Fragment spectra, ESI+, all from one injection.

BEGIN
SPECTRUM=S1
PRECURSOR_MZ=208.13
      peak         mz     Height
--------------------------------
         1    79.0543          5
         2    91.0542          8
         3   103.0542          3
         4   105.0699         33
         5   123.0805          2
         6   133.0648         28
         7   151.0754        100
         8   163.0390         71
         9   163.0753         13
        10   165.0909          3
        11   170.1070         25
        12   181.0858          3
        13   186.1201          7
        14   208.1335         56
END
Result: No confident formula. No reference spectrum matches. Observed at 1.9 min.

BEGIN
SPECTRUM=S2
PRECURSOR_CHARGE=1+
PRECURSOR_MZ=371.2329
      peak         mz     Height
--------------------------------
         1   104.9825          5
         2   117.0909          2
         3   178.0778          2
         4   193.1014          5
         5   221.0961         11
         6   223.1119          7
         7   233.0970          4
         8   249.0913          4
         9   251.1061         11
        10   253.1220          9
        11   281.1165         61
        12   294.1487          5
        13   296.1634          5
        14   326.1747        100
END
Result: No confident formula. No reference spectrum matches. Observed at 1.9 min.

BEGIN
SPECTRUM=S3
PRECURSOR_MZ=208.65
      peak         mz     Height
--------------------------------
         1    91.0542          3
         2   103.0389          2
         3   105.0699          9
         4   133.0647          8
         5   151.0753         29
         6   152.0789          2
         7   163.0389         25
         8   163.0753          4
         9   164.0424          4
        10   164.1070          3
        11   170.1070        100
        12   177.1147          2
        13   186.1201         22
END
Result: No confident formula. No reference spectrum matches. Observed at 1.9 min.

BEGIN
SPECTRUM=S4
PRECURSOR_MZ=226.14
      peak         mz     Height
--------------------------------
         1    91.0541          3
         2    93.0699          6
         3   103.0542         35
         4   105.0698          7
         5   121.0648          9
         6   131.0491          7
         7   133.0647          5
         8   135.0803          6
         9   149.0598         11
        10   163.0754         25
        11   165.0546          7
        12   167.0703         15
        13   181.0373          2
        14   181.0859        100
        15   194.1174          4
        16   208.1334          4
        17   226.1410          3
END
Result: No confident formula. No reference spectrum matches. Observed at 1.9 min.

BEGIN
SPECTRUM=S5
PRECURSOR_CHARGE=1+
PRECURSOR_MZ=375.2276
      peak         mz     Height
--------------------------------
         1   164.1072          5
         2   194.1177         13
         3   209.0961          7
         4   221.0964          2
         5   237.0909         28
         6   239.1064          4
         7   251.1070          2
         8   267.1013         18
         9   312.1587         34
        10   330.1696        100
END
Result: No confident formula. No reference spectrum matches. Observed at 1.9 min.

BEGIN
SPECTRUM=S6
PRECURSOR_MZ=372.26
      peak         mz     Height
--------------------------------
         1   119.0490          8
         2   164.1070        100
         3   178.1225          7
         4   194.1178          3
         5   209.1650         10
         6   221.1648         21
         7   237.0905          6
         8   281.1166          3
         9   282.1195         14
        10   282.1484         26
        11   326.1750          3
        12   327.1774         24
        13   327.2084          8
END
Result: Low-mass fragments fit 164.1070 C10H14NO+. No confident formula. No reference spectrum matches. Observed at 2.0 min.

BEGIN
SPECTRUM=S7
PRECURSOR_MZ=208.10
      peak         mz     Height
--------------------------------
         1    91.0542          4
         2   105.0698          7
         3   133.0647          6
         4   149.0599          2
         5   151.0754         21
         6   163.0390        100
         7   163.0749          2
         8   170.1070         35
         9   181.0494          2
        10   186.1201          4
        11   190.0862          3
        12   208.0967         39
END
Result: No confident formula. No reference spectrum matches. Observed at 2.0 min.

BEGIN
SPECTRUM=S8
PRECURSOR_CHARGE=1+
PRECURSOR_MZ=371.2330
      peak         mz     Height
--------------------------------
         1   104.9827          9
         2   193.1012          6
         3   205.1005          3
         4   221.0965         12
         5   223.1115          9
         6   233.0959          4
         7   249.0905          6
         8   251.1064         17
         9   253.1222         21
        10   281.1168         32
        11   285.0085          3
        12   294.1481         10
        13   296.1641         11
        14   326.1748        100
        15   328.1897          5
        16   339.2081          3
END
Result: No confident formula. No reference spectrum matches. Observed at 2.0 min.

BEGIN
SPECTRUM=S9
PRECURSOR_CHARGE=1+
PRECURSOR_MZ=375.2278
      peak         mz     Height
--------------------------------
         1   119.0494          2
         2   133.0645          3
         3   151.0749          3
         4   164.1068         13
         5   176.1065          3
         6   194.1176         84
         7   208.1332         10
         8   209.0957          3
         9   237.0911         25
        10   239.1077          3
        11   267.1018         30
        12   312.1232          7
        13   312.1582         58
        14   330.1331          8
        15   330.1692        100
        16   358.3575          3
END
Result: Low-mass fragments fit 164.1068 C10H14NO+. No confident formula. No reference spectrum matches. Observed at 2.0 min.

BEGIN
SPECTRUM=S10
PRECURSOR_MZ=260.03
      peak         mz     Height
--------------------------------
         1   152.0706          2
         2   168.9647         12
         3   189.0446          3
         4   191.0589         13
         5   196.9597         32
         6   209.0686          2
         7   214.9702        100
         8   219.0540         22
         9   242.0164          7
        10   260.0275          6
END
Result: Reads as inorganic or metal-containing ion. Observed at 2.0 min.

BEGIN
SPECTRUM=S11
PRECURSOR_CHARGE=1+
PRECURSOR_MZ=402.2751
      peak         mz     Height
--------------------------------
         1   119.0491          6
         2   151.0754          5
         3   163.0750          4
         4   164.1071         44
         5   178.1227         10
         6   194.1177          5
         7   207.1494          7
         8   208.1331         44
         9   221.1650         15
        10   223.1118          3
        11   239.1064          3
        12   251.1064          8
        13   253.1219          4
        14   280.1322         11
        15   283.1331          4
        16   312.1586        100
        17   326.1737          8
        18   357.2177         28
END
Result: Low-mass fragments fit 164.1071 C10H14NO+. No confident formula. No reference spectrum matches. Observed at 2.1 min.

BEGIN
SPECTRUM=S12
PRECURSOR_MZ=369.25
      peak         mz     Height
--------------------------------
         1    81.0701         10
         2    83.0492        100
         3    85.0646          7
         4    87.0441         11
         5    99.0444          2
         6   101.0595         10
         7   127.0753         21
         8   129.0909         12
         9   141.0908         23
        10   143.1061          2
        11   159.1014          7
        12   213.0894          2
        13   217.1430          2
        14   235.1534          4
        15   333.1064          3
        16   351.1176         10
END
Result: Low-mass fragments fit 159.1014 C8H15O3+, 141.0908 C8H13O2+, 129.0909 C7H13O2+, 127.0753 C7H11O2+, 101.0595 C5H9O2+, 87.0441 C4H7O2+, 85.0646 C5H9O+, 83.0492 C5H7O+, 81.0701 C6H9+. No confident formula. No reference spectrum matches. Observed at 2.1 min.

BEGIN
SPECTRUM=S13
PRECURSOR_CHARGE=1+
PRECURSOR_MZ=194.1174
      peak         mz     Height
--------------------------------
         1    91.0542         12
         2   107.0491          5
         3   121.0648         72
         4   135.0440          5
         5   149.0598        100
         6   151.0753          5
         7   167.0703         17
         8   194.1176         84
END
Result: Low-mass fragments fit 121.0648 C8H9O+, 91.0542 C7H7+. No confident formula. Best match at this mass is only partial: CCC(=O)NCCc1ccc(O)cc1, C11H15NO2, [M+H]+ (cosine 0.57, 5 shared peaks). Observed at 2.1 min.

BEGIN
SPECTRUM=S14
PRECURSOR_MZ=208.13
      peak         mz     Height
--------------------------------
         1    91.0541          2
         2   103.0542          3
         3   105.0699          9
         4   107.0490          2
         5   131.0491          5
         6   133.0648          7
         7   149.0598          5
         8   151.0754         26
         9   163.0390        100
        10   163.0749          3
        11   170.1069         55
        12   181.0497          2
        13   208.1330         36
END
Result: No confident formula. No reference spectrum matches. Observed at 2.1 min.

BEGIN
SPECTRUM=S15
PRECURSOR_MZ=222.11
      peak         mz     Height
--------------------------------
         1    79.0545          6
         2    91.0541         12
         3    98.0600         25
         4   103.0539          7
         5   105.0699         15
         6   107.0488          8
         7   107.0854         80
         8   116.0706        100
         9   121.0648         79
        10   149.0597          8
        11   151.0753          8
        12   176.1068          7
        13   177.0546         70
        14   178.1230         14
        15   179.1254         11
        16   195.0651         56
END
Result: Low-mass fragments fit 116.0706 C5H10NO2+, 107.0854 C8H11+, 98.0600 C5H8NO+, 79.0545 C6H7+. No confident formula. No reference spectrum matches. Observed at 2.1 min.

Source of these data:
Source given for the study: environmental samples
Acquired on: Q Exactive
Study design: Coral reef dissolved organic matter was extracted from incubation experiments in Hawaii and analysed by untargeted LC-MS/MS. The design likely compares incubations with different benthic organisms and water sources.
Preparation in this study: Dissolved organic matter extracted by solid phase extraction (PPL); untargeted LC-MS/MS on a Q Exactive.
Material: coral reef dissolved organic matter (PPL extract)
Extract: solid phase extraction PPL
Setting: coral reef incubation experiment
Dataset: Coral reef DOM - REACTOME Hawaii 2017
MassIVE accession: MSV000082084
